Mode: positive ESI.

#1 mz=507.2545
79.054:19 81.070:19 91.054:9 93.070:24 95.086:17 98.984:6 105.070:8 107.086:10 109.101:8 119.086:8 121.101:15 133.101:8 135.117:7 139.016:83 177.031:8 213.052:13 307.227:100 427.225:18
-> Low-mass fragments fit 135.117 C10H15+, 133.101 C10H13+, 121.101 C9H13+, 119.086 C9H11+, 109.101 C8H13+, 107.086 C8H11+, 105.070 C8H9+, 95.086 C7H11+, 93.070 C7H9+, 91.054 C7H7+, 81.070 C6H9+, 79.054 C6H7+. Formula: undetermined. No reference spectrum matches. Elutes at 8.9 min.

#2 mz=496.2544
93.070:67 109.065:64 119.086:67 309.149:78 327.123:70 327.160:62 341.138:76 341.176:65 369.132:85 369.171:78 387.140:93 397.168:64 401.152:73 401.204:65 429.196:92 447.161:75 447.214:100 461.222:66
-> Best ion formula, uncertain: C25H38NO9+. A better scan would help confirm this. Some main peaks are unassigned, so the spectrum may be mixed. Elutes at 8.6 min.

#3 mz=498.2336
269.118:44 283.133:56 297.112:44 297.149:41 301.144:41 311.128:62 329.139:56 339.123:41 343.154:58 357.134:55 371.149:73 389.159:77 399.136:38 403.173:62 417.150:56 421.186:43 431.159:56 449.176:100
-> Best ion formula, uncertain: C24H36NO10+. Elutes at 8.9 min.

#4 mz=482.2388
229.122:32[C15H17O2+] 253.124:32 267.138:39 271.133:33[C17H19O3+] 295.133:45 313.144:48 323.128:38 327.160:50 337.143:32[C21H21O4+] 341.138:40 355.154:66[C21H23O5+] 373.165:55[C21H25O6+] 387.181:54[C22H27O6+] 401.159:43[C22H25O7+] 405.196:40 415.172:63 433.184:100 447.196:39
-> C24H36NO9+; most likely C24H32O9 as [M+NH4]+. No structure assigned. Elutes at 9.0 min.

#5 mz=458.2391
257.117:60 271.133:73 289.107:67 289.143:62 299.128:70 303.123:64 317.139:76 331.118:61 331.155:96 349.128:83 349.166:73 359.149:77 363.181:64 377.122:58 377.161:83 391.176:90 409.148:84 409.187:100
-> Likely calcium adduct ion: CaC17H39N4O6Na+. Elutes at 8.7 min.

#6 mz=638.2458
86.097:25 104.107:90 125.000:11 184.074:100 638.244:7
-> Low-mass fragments fit 104.107 C5H14NO+, 86.097 C5H12N+. Often a marker: 104.107 (choline); isomers are possible. Formula: undetermined. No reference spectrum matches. Elutes at 8.6 min.

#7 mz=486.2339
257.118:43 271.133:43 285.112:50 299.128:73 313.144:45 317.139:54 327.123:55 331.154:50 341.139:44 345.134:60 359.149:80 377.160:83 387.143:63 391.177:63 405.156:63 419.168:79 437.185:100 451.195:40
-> C23H36NO10+; most likely C23H32O10 as [M+NH4]+. No structure assigned. Elutes at 8.3 min.

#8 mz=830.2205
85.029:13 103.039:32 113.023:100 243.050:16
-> Low-mass fragments fit 113.023 C5H5O3+, 103.039 C4H7O3+, 85.029 C4H5O2+. Formula: undetermined. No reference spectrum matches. Elutes at 8.3 min.

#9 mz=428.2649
83.049:25[C5H7O+] 93.070:11[C7H9+] 95.049:27[C6H7O+] 95.086:15[C7H11+] 107.086:14[C8H11+] 109.065:23[C7H9O+] 123.081:15[C8H11O+] 125.060:14[C7H9O2+] 133.101:12[C10H13+] 139.112:12[C9H15O+] 157.086:16[C8H13O3+] 165.091:100[C10H13O2+] 197.117:50[C11H17O3+] 214.144:12[C11H20NO3+] 301.143:14 333.170:13[C19H25O5+] 361.164:13 379.176:16
-> C22H38NO7+; most likely C22H37NO7 as [M+H]+. No structure assigned. Elutes at 8.3 min.

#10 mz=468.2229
253.124:41 271.133:39[C17H19O3+] 281.118:43 299.128:54 313.144:53 327.123:42 331.155:38[C19H23O5+] 341.138:56[C20H21O5+] 341.176:38[C21H25O4+] 355.191:36[C22H27O4+] 359.149:70[C20H23O6+] 373.165:66[C21H25O6+] 387.143:52 391.176:53[C21H27O7+] 401.159:54 401.198:47 419.168:100 451.192:36
-> C23H34NO9+; most likely C23H30O9 as [M+NH4]+. No structure assigned. Elutes at 8.5 min.

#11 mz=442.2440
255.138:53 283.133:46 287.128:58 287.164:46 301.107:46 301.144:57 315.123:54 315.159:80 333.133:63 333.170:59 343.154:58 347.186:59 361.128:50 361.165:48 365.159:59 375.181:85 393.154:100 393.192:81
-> C22H36NO8+; most likely C22H32O8 as [M+NH4]+. No structure assigned. Elutes at 8.8 min.

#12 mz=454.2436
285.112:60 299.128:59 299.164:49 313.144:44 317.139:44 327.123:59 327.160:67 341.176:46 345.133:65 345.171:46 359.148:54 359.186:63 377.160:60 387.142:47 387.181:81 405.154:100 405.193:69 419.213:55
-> C23H36NO8+; most likely C23H32O8 as [M+NH4]+. No structure assigned. Elutes at 8.3 min.

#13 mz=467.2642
79.055:49[C6H7+] 81.070:38[C6H9+] 85.029:64[C4H5O2+] 91.039:40[C3H7O3+] 91.054:100[C7H7+] 93.070:54[C7H9+] 95.086:27[C7H11+] 97.029:50[C5H5O2+] 105.070:60[C8H9+] 107.086:27[C8H11+] 119.086:35[C9H11+] 121.101:32[C9H13+] 127.039:29[C6H7O3+] 131.086:37[C10H11+] 133.101:57[C10H13+] 145.101:28[C11H13+] 147.117:23[C11H15+] 305.211:39[C19H29O3+]
-> Probably MGMG 16:4, C25H40O9, as [M+H-H2O]+. Elutes at 9.0 min.

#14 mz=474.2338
167.071:45[C9H11O3+] 227.109:43 231.102:42[C14H15O3+] 245.117:59[C15H17O3+] 259.133:49[C16H19O3+] 273.112:61 287.128:73 305.139:54 315.123:70 333.133:79 347.149:90[C19H23O6+] 361.128:43[C19H21O7+] 365.160:91[C19H25O7+] 375.144:69[C20H23O7+] 379.177:54 393.157:89 407.170:76[C21H27O8+] 425.186:100
-> Best ion formula, uncertain: C22H36NO10+. Elutes at 8.5 min.

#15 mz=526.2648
107.086:55[C8H11+] 109.065:52[C7H9O+] 119.086:52[C9H11+] 145.101:51[C11H13+] 167.071:58[C9H11O3+] 176.092:66[C7H14NO4+] 339.159:71 357.170:58 367.155:54 371.187:54 385.168:60 399.184:73 417.200:52[C19H31NO9+•] 427.177:59[C24H27O7+] 431.214:65 459.204:100 477.159:51 477.227:59
-> The ion is C26H40NO10+. Elutes at 8.9 min.

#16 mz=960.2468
85.029:15[C4H5O2+] 103.039:23[C4H7O3+] 113.023:100[C5H5O3+] 243.050:16[C10H11O7+]
-> Best ion formula, uncertain: C36H50NO29+. Elutes at 8.9 min.
Possible structures for C36H46O29 [M+NH4]+ (probability): COC(=O)CC(OC(=O)CC(OC(=O)CC(O)C(=O)OC(CC(=O)OC(CC(=O)OC)C(=O)OC)C(=O)OC(CC(=O)OC)C(=O)OC)C(=O)OC(CC(=O)OC)C(=O)OC)C(=O)OC, p=30%; something else, p=70%

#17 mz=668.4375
81.070:5[C6H9+] 91.054:5[C7H7+] 93.070:5[C7H9+] 95.086:6[C7H11+] 105.070:6[C8H9+] 107.086:5[C8H11+] 119.086:5[C9H11+] 131.086:5[C10H11+] 133.101:5[C10H13+] 144.066:5[C6H10NO3+] 159.077:5 159.117:4[C12H15+] 176.038:4 191.049:13 238.181:6[C14H24NO2+] 518.384:8[C31H52NO5+] 536.395:18[C31H54NO6+] 668.438:100[precursor]
-> Best ion formula, uncertain: C36H62NO10+. Elutes at 8.5 min.

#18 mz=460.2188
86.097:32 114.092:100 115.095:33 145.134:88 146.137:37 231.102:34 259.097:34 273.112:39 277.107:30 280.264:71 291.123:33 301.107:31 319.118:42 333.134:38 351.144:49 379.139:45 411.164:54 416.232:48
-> Low-mass fragments fit 145.134 C7H17N2O+, 114.092 C6H12NO+, 86.097 C5H12N+. Often a marker: 86.097 (leucine or isoleucine immonium); isomers are possible. Formula: undetermined. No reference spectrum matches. Elutes at 8.5 min.

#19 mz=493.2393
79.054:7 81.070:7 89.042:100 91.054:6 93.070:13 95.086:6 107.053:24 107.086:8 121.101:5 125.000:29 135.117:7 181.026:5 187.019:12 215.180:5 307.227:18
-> Low-mass fragments fit 135.117 C10H15+, 107.086 C8H11+, 95.086 C7H11+, 93.070 C7H9+, 91.054 C7H7+, 81.070 C6H9+, 79.054 C6H7+. Formula: undetermined. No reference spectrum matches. Elutes at 9.0 min.

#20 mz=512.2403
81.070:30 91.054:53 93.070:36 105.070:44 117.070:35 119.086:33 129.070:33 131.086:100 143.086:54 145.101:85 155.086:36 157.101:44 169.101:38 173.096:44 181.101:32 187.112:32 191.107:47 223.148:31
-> Low-mass fragments fit 169.101 C13H13+, 157.101 C12H13+, 155.086 C12H11+, 145.101 C11H13+, 143.086 C11H11+, 131.086 C10H11+, 129.070 C10H9+, 119.086 C9H11+, 117.070 C9H9+, 105.070 C8H9+, 93.070 C7H9+, 91.054 C7H7+, 81.070 C6H9+. Often a marker: 91.054 (benzyl or tropylium); isomers are possible. Ranked ion formulas (unconfirmed): C25H39NO8P+ (100% of fragment height); C28H38N3O2S2+ (100% of fragment height). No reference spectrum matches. Elutes at 8.4 min.

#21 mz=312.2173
79.055:45[C6H7+] 81.070:84[C6H9+] 93.070:55[C7H9+] 95.086:75[C7H11+] 119.086:57[C9H11+] 121.065:47[C8H9O+] 123.081:100[C8H11O+] 131.086:43[C10H11+] 133.101:55[C10H13+] 151.076:94[C9H11O2+] 155.107:42[C9H15O2+] 157.101:47[C12H13+] 161.096:100[C11H13O+] 185.133:56[C14H17+] 209.133:48[C16H17+] 227.143:93[C16H19O+] 245.154:61[C16H21O2+] 277.180:61[C17H25O3+]
-> Best ion formula, uncertain: C17H30NO4+. Elutes at 8.8 min.

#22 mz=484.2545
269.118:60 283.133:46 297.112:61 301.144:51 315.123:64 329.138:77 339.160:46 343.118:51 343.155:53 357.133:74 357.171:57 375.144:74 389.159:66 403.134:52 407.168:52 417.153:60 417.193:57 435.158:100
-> Best ion formula, uncertain: C24H38NO9+. Another ion of the same compound would help confirm this. Some main peaks are unassigned, so the spectrum may be mixed. Elutes at 8.3 min.

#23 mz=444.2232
215.107:40[C14H15O2+] 229.123:41[C15H17O2+] 243.102:45[C15H15O3+] 257.118:61 261.113:37 275.129:54 285.113:53 289.144:42 303.124:57 317.139:84[C18H21O5+] 335.150:79 345.134:49[C19H21O6+] 349.166:60[C19H25O6+] 353.161:37[C18H25O7+] 363.145:68[C19H23O7+] 367.177:45[C19H27O7+] 377.161:74[C20H25O7+] 395.172:100
-> C21H34NO9+; most likely C21H30O9 as [M+NH4]+. No structure assigned. Elutes at 8.3 min.

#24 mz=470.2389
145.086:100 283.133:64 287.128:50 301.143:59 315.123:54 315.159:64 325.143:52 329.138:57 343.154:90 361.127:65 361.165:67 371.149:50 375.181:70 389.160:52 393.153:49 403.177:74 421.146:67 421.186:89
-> C23H36NO9+; most likely C23H32O9 as [M+NH4]+. No structure assigned. Elutes at 8.4 min.

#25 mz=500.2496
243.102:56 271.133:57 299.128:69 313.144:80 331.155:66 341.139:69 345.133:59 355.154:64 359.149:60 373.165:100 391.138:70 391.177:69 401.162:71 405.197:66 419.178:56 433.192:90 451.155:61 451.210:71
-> Best ion formula, uncertain: C24H38NO10+. Some main peaks are unassigned, so the spectrum may be mixed. Elutes at 8.4 min.

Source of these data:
Source given for the study: Ocean Environmental Samples
Acquired on: Q Exactive
Run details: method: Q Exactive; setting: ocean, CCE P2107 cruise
Study: 220420 CCEP2107JA EnvMetabOrbi
Repository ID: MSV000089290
